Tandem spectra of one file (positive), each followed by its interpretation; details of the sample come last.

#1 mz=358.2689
strong (>30%): 245.183 227.174 [C12H23N2O2+] 199.179 [C11H23N2O+]
medium (5-30%): 358.272 [C18H36N3O4+ precursor] 351.861 343.170 341.245 [C18H33N2O4+ (loss of NH3)] 326.395 304.172 302.176 280.200 [C15H26N3O2+ (loss of C3H10O2)] 256.099 243.167 228.179 226.123 221.143 210.119 182.153 [C11H20NO+] 163.069 134.106 133.090 110.023 [C5H4NO2+]
Likely formula C18H35N3O4 ([M+H]+, ion C18H36N3O4+). Confidence 0.80. It comes off at 3.1 min.
Structure candidates for C18H35N3O4 [M+H]+, most likely first: 15% Leu-leu-leu, CC(C)CC(N)C(=O)NC(CC(C)C)C(=O)NC(CC(C)C)C(=O)O; 14% Ile-Leu-Leu, CCC(C)C(N)C(=O)NC(CC(C)C)C(=O)NC(CC(C)C)C(=O)O; 7% Ile-Ile-Ile, CCC(C)C(N)C(=O)NC(C(=O)NC(C(=O)O)C(C)CC)C(C)CC; 6% Leu-Ile-Ile, CCC(C)C(NC(=O)C(NC(=O)C(N)CC(C)C)C(C)CC)C(=O)O; 5% Leu-Leu-Ile, CCC(C)C(NC(=O)C(CC(C)C)NC(=O)C(N)CC(C)C)C(=O)O; 53% other

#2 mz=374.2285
strong (>30%): 215.101 [C9H15N2O4+] 187.107 [C8H15N2O3+] 160.134 [C8H18NO2+]
medium (5-30%): 372.170 359.209 357.153 328.184 [C15H26N3O5+ (loss of C2H6O)] 279.112 273.131 259.198 247.090 229.149 229.084 216.102 200.107 [C13H14NO+] 188.114 179.113 170.084 169.093 162.139 128.066 125.100
Likely formula C17H31N3O6 ([M+H]+, ion C17H32N3O6+). Confidence 0.78. It comes off at 3.1 min.
Structure candidates for C17H31N3O6 [M+H]+, most likely first: 10% CCOC(=O)C(NC(=O)C(NC(=O)C(N)CC(=O)O)C(C)C)C(C)CC (in silico); 6% CCOC(=O)C(NC(=O)C(CC(=O)O)NC(=O)C(N)C(C)C)C(C)CC (in silico); 4% COC(=O)CCC(NC(=O)C(C)N)C(=O)NCCCCCCOC(C)=O; 80% other

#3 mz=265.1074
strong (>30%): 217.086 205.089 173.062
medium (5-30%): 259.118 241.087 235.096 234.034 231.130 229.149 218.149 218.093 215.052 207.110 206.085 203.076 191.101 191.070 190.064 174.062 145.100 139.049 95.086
Tentative composition C14H17O5+. It comes off at 3.1 min.

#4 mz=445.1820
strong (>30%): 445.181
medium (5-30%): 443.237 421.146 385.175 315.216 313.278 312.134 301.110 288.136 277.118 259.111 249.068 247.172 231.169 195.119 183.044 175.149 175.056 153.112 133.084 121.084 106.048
Tentative composition C22H30NaO8+. This scan alone may not settle the call. It comes off at 3.1 min.

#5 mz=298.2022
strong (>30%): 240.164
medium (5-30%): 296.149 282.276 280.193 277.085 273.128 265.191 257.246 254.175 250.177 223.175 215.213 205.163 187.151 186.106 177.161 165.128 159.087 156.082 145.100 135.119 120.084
Composition C16H28NO4+; not identified further. This scan alone may not settle the call. Much of the strong signal is not assigned to this ion. It comes off at 3.1 min.

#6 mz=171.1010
strong (>30%): 125.095 [C8H13O+ (loss of CH2O2)] 97.099
medium (5-30%): 156.090 153.093 136.086 127.042 96.913 91.055 [C7H7+ (loss of C2H8O3)] 83.083 81.071
weak (<5%): 93.067
Likely formula C9H14O3 ([M+H]+, ion C9H15O3+). This scan alone may not settle the call. Confidence 0.76. It comes off at 3.1 min.

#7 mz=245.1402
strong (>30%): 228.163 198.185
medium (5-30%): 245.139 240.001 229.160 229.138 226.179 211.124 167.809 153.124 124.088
Tentative composition C13H17N4O+. This scan alone may not settle the call. Much of the strong signal is not assigned to this ion. It comes off at 3.0 min.

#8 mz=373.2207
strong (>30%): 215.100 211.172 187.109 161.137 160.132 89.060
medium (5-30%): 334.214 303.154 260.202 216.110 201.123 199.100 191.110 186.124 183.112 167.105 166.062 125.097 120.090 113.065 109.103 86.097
Small ions: 89.060 C4H9O2+, 86.097 C5H12N+. It comes off at 3.1 min.

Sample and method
Species: Homo sapiens
Acquired on: maXis
Study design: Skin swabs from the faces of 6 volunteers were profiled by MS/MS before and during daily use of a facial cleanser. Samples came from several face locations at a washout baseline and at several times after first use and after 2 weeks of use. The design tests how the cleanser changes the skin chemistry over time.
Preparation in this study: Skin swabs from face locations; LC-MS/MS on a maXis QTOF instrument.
Run details: material: facial skin swab; time: day 14, 4 hours after use; treatment: Colgate facial cleanser
Project: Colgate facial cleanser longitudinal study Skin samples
